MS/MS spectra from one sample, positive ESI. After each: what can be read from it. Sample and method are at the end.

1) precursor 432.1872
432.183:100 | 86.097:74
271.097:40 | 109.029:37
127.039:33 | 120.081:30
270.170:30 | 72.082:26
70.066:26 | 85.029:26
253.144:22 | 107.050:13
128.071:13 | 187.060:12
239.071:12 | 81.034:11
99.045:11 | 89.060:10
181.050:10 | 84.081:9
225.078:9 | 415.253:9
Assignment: Low-mass fragments fit 128.071 C6H10NO2+, 120.081 C8H10N+, 109.029 C6H5O2+, 107.050 C7H7O+, 99.045 C5H7O2+, 89.060 C4H9O2+, 86.097 C5H12N+, 85.029 C4H5O2+, 84.081 C5H10N+, 81.034 C5H5O+, 72.082 C4H10N+, 70.066 C4H8N+. Formula: undetermined. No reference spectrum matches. It comes off at 448 s.

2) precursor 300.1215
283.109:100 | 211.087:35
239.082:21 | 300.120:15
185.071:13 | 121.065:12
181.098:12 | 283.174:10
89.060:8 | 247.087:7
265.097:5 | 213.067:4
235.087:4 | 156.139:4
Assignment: Best ion formula, uncertain: C12H23KNO5+. Another ion of the same compound would help confirm this. Some main peaks are unassigned, so the spectrum may be mixed. It comes off at 448 s.

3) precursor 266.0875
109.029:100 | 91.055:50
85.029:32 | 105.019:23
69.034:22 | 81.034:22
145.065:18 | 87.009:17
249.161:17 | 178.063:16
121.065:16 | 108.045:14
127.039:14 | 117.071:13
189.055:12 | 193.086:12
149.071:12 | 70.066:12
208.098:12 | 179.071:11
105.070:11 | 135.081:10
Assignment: C9H16NO8+; most likely C9H15NO8 as [M+H]+. No structure assigned. A better scan would help confirm this. (p = 0.77). It comes off at 449 s.
Annotated peaks: 127.039 C6H7O3+; 121.065 C8H9O+; 109.029 C6H5O2+; 108.045 C6H6NO+; 105.070 C8H9+; 105.019 C3H5O4+; 91.055 C7H7+; 87.009 C3H3O3+; 85.029 C4H5O2+; 81.034 C5H5O+; 70.066 C4H8N+; 69.034 C4H5O+

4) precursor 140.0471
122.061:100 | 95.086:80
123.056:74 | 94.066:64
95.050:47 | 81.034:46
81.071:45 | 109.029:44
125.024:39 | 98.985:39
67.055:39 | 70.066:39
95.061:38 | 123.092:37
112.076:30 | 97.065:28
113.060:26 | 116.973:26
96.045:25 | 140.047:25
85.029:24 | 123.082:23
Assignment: Low-mass fragments fit 125.024 C6H5O3+, 109.029 C6H5O2+, 96.045 C5H6NO+, 95.050 C6H7O+, 85.029 C4H5O2+, 81.034 C5H5O+, 67.055 C5H7+. Formula: undetermined. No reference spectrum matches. It comes off at 447 s.

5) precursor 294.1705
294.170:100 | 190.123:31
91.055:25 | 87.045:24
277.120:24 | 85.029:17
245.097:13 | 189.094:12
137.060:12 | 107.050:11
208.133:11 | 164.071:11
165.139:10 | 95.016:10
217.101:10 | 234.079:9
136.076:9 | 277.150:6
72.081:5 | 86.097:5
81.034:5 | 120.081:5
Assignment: Best ion formula, uncertain: C16H24NO4+. (p = 0.83). It comes off at 448 s.
Annotated peaks: 294.170 C16H24NO4+ precursor; 208.133 C12H18NO2+ loss of C4H6O2; 190.123 C12H16NO+; 164.071 C9H10NO2+; 137.060 C8H9O2+; 136.076 C8H10NO+; 120.081 C8H10N+; 107.050 C7H7O+; 91.055 C7H7+; 87.045 C4H7O2+; 86.097 C5H12N+; 85.029 C4H5O2+; 81.034 C5H5O+; 72.081 C4H10N+

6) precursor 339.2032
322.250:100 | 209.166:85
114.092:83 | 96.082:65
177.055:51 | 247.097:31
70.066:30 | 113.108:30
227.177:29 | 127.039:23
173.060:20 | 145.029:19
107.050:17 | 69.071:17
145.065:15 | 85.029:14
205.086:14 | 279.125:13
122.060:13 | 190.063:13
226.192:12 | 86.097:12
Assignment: Low-mass fragments fit 127.039 C6H7O3+, 122.060 C7H8NO+, 114.092 C6H12NO+, 113.108 C6H13N2+, 107.050 C7H7O+, 96.082 C6H10N+, 86.097 C5H12N+, 85.029 C4H5O2+, 70.066 C4H8N+, 69.071 C5H9+. Formula: undetermined. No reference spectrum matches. It comes off at 447 s.

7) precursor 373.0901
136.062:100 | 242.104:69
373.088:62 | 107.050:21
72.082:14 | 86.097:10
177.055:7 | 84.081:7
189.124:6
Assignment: Low-mass fragments fit 136.062 C5H6N5+, 107.050 C7H7O+, 86.097 C5H12N+, 84.081 C5H10N+, 72.082 C4H10N+. Formula: undetermined. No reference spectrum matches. It comes off at 447 s.

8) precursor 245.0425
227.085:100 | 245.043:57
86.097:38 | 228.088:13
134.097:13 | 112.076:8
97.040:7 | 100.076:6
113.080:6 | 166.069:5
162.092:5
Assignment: Low-mass fragments fit 112.076 C6H10NO+, 100.076 C5H10NO+, 97.040 C4H5N2O+. Formula: undetermined. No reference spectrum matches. It comes off at 447 s.

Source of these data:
Source: Cyrtopodium glutiniferum
Instrument: Q Exactive Plus
Preparation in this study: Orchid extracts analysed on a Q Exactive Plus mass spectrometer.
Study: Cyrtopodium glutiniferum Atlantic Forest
